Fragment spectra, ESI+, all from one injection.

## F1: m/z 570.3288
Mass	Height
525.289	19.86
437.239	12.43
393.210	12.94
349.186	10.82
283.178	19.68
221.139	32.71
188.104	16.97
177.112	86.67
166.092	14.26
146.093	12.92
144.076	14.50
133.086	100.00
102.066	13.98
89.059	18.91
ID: Low-mass fragments fit 144.076 C5H10N3O2+, 133.086 C6H13O3+, 89.059 C4H9O2+. Retention time: 161 s.

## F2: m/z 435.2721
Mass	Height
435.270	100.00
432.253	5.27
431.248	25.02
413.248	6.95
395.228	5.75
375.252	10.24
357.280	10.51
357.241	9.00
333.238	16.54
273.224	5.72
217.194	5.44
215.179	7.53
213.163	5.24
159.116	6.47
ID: Low-mass fragments fit 159.116 C12H15+. Retention time: 287 s.

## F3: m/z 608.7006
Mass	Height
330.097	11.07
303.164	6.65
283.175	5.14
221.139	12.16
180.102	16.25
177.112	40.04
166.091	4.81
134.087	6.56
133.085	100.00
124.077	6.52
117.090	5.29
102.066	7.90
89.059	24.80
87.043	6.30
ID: Low-mass fragments fit 89.059 C4H9O2+, 87.043 C4H7O2+. Retention time: 165 s.

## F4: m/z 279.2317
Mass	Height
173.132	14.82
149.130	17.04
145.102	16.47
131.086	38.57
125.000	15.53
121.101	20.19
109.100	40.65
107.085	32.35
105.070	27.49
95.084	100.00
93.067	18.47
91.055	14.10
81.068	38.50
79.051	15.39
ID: Best ion formula, uncertain: C18H31O2+. This scan alone may not settle the call. Retention time: 345 s.

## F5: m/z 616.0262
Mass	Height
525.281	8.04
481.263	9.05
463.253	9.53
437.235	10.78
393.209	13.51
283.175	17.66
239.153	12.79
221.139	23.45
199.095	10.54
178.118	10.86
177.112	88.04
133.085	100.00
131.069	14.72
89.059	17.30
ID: Low-mass fragments fit 89.059 C4H9O2+. Retention time: 165 s.

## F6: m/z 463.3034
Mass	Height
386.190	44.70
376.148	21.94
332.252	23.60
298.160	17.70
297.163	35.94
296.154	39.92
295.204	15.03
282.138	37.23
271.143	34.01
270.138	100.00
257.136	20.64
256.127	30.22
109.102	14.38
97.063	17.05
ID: Low-mass fragments fit 109.102 C8H13+. Retention time: 239 s.

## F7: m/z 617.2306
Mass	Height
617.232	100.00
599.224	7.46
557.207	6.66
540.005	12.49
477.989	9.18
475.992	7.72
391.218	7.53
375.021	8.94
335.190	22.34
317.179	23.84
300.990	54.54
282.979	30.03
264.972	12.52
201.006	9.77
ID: Losses from the precursor: C2H4O2 to 557.207. Retention time: 270 s.

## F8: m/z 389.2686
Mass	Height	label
353.248	22.61
335.239	16.97
326.255	20.45
325.252	84.52	C23H33O+ (loss of CH2O2 + H2O)
307.241	26.86	C23H31+ (loss of CH6O4)
213.165	36.04
211.147	24.88	C16H19+
199.146	40.70
197.132	22.61	C15H17+
159.116	26.00	C12H15+
157.100	17.30	C12H13+
147.116	100.00	C11H15+
145.101	46.31	C11H13+
133.101	17.38	C10H13+
ID: [M+H]+ of C24H36O4; a weak lead is 3,12-Diketocholanic acid, CC(CCC(=O)O)C1CCC2C3CCC4CC(=O)CCC4(C)C3CC(=O)C12C or something close to it. Class: Steroids and steroid derivatives. Retention time: 264 s.
Structure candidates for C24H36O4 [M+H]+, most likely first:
3,12-Diketocholanic acid, CC(CCC(=O)O)C1CCC2C3CCC4CC(=O)CCC4(C)C3CC(=O)C12C, p=40%
7,12-Dioxo-5beta-cholan-24-oic acid, CC(CCC(=O)O)C1CCC2C3C(=O)CC4CCCCC4(C)C3CC(=O)C12C, p=3%
none of these, p=57%

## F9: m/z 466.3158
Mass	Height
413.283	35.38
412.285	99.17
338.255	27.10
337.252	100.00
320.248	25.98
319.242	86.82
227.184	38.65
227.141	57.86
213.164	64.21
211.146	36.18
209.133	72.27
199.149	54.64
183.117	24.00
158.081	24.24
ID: Composition C26H44NO6+; not identified further. This scan alone may not settle the call. Retention time: 191 s.

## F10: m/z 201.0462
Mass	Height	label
168.059	7.40
167.079	11.13
166.078	54.39
165.068	100.00	C13H9+ (loss of HCl)
139.056	4.33
118.040	3.28
ID: Best ion formula, uncertain: C13H10Cl+. This spectrum alone may not be enough to confirm it. Retention time: 178 s.
Structure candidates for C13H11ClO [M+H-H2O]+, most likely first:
4-Chlorobenzhydrol, OC(c1ccccc1)c1ccc(Cl)cc1, p=29%
(2-chlorophenyl)(phenyl)methanol, OC(c1ccccc1)c1ccccc1Cl, p=16%
none of these, p=55%

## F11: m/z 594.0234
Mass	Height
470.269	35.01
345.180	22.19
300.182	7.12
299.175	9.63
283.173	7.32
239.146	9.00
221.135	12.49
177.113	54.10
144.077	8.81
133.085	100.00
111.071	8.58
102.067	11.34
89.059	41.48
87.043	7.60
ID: Low-mass fragments fit 89.059 C4H9O2+, 87.043 C4H7O2+. Retention time: 164 s.

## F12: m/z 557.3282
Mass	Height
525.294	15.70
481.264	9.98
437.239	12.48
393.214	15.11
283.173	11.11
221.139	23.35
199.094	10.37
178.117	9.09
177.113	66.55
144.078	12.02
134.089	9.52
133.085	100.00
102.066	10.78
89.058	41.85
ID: Low-mass fragments fit 133.085 C6H13O3+, 102.066 C3H8N3O+. Retention time: 161 s.

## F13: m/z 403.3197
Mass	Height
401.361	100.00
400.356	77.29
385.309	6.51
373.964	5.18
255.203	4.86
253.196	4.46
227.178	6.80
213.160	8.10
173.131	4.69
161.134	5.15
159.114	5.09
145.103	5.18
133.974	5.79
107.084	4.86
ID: Composition C26H43O3+; not identified further. This scan alone may not settle the call. Much of the strong signal is not assigned to this ion. Retention time: 215 s.

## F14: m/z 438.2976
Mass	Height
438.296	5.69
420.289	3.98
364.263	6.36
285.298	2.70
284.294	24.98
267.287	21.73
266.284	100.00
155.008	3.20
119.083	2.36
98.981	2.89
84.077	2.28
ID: Ranked ion formulas (unconfirmed): C28H40NO3+ (score 0.77, explains 53%). If right, neutral C28H39NO3, [M+H]+. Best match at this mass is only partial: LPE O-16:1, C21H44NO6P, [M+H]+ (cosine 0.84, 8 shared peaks). Retention time: 355 s.

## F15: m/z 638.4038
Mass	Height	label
638.400	8.42	C38H56NO7+ (precursor)
469.327	7.38	C30H45O4+
314.280	6.07
313.273	34.77	C19H37O3+
239.239	7.49
231.137	6.56	C15H19O2+
206.163	5.90
201.072	6.56
163.061	5.96
152.069	62.26
135.065	6.72
134.059	100.00	C8H8NO+
111.079	6.83	C7H11O+
85.027	6.29
ID: Best ion formula, uncertain: C38H56NO7+. Retention time: 313 s.
Structure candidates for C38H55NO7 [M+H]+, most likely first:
CNc1ccccc1C(=O)OC1CC2(C)C(O)CC3(C)C4(C)CCC5C(C)(CO)C(O)CCC5(C)C4CC4OC43C2CC1(C)C=O, p=15%
CNc1ccccc1C(=O)OC1CC2(C)C(O)CC3(C)C(C(=O)CC4C5(C)CCC(O)C(C)(CO)C5CCC43C)C2CC1(C)C=O, p=15%
none of these, p=70%

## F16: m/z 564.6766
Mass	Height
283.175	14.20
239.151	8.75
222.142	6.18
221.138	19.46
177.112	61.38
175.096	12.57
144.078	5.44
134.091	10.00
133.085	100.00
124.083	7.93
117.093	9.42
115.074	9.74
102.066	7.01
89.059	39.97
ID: Low-mass fragments fit 133.085 C6H13O3+, 89.059 C4H9O2+. Retention time: 162 s.

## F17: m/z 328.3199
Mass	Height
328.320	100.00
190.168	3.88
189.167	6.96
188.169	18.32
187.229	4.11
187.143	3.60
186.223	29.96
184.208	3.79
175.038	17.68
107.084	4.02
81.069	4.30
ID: Low-mass fragments fit 107.084 C8H11+, 81.069 C6H9+. Retention time: 236 s.

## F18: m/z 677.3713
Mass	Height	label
677.372	100.00	C31H58NaO14+ (precursor)
623.222	1.96
516.321	4.03
515.322	17.27
351.154	1.96
350.236	9.69
349.234	53.27	C19H34NaO4+
314.274	2.06
184.068	2.19
118.049	2.77
ID: Best ion formula, uncertain: C31H58NaO14+. Retention time: 329 s.

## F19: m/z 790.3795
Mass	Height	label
410.162	11.10	C16H28NO11+
409.163	49.68	C24H25O6+
407.244	5.65
388.186	8.45
387.178	36.08	C22H27O6+
369.172	4.50
267.124	24.61	C17H17NO2+•
147.066	11.38
129.054	5.42	C6H9O3+
122.070	3.67
121.063	39.70
106.070	4.12
105.069	100.00	C8H9+
93.070	3.38
ID: [2M+NH4]+ of C22H26O6; best candidate, uncertain: Cc1ccc(C2OC3COC(c4ccc(C)cc4)OC3C(C(O)CO)O2)cc1. Another ion of the same compound would help confirm this. Retention time: 230 s.

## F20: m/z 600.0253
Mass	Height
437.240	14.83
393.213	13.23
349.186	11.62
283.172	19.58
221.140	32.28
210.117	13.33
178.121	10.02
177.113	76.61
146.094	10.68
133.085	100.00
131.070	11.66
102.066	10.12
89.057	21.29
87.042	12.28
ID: Low-mass fragments fit 131.070 C6H11O3+, 102.066 C3H8N3O+. Retention time: 164 s.

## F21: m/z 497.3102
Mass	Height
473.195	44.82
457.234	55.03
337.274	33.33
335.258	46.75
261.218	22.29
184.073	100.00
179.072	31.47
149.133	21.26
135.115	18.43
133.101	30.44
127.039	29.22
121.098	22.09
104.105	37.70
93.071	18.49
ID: Losses from the precursor: C6H10O5 to 335.258. Low-mass fragments fit 133.101 C10H13+, 127.039 C6H7O3+. Retention time: 310 s.

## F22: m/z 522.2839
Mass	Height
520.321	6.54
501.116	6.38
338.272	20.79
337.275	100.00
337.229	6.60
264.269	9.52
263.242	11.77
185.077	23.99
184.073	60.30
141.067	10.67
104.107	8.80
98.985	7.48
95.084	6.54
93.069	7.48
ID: Best ion formula, uncertain: C24H45NO9P+. This scan alone may not settle the call. Retention time: 285 s.

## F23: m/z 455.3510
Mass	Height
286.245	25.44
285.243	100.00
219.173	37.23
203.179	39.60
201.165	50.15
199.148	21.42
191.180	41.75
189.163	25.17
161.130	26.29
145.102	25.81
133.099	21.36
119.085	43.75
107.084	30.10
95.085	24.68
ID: Composition C30H47O3+; not identified further. Retention time: 272 s.

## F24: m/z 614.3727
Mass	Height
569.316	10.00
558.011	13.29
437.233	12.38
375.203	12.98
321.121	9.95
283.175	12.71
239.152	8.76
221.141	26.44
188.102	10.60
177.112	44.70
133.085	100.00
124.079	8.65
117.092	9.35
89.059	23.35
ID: Low-mass fragments fit 133.085 C6H13O3+, 89.059 C4H9O2+. Retention time: 166 s.

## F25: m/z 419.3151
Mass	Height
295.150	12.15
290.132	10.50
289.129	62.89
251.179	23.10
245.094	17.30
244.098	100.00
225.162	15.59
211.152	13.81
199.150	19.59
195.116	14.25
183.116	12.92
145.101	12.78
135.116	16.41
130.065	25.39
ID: Best ion formula, uncertain: C26H43O4+. Much of the strong signal is not assigned to this ion. Retention time: 193 s.

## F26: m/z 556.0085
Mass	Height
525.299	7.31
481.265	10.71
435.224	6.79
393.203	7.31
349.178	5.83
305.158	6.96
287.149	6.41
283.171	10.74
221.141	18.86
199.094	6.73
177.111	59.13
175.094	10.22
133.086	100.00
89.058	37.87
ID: Low-mass fragments fit 133.086 C6H13O3+. Retention time: 162 s.

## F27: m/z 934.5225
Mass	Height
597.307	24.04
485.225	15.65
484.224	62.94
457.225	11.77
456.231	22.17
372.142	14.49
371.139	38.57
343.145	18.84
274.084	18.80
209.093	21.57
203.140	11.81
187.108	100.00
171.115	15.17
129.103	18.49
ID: Low-mass fragments fit 129.103 C6H13N2O+. Retention time: 296 s.

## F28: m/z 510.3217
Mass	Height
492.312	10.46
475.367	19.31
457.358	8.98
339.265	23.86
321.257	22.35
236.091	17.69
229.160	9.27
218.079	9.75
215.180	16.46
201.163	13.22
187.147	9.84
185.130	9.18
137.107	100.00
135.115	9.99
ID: Best ion formula, uncertain: C31H44NO5+. Another ion of the same compound would help confirm this. Much of the strong signal is not assigned to this ion. Retention time: 294 s.

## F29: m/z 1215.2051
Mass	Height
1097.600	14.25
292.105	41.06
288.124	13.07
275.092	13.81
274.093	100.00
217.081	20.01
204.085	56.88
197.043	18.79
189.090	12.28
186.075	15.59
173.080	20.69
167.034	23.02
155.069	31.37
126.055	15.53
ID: Low-mass fragments fit 126.055 C6H8NO2+. Retention time: 189 s.

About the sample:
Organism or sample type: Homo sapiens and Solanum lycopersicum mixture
Mass spectrometer: maXis
Material: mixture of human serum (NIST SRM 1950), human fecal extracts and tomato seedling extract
Serum percent: 40
Extract: 70/30 methanol/water, SPE Oasis HLB
Data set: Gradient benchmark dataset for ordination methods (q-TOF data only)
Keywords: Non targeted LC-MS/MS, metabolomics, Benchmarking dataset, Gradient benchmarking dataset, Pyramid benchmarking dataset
